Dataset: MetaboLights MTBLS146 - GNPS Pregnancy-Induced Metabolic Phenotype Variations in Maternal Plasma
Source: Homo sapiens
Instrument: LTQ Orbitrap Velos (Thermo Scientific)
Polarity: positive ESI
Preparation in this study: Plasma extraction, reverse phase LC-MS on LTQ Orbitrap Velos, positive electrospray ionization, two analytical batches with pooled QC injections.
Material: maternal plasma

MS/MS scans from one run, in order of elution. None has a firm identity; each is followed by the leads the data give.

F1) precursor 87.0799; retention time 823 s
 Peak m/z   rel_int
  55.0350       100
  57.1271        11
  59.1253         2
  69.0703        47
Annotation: Ion formula C5H11O+; adduct and structure open. A better scan would help confirm this. Much of the strong signal is not assigned to this ion.

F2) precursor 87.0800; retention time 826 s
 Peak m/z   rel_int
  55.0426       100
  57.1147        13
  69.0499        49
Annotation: Tentative composition C5H11O+. A better scan would help confirm this. Much of the strong signal is not assigned to this ion.

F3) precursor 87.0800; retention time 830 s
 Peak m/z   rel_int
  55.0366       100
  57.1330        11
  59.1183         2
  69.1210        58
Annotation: Ion formula C5H11O+; adduct and structure open. A better scan would help confirm this. Much of the strong signal is not assigned to this ion.
